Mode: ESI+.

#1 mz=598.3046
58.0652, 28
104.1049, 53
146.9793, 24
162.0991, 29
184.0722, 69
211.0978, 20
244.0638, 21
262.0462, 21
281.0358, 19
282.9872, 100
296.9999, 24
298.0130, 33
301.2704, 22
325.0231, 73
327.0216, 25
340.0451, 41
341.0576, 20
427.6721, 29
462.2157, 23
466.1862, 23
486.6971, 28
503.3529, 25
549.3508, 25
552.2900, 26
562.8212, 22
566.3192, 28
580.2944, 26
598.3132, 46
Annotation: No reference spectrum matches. Formula: undetermined. Low-mass fragments fit 58.0652 C3H8N+. RT 55 s.

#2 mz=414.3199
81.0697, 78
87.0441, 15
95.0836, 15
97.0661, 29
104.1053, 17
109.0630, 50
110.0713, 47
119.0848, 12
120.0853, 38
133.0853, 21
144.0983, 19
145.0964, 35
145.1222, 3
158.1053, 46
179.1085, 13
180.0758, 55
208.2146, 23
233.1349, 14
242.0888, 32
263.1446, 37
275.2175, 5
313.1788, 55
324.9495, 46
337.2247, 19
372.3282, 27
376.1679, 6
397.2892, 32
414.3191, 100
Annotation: Best ion formula, uncertain: C23H44NO5+. A better scan would help confirm this. Some main peaks are unassigned, so the spectrum may be mixed. RT 56 s.

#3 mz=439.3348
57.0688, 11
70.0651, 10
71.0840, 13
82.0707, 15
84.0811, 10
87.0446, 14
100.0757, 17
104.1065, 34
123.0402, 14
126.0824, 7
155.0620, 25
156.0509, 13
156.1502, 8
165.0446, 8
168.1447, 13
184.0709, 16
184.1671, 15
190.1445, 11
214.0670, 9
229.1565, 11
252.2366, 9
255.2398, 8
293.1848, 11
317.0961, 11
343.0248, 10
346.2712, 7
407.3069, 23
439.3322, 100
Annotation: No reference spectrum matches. Formula: undetermined. Losses from the precursor: CH4O to 407.3069. Low-mass fragments fit 104.1065 C5H14NO+, 100.0757 C5H10NO+, 57.0688 C4H9+. Possible markers: 104.1065 (choline). RT 57 s.

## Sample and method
Organism or sample type: Tunicata
Instrument: 6545 Q-TOF LC/MS
Preparation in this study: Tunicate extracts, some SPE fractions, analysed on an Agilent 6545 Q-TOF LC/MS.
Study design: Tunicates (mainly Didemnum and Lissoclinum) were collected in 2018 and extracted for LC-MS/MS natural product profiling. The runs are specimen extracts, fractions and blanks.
Method: Agilent 6545 Q-TOF LC/MS
Material: tunicate
Study: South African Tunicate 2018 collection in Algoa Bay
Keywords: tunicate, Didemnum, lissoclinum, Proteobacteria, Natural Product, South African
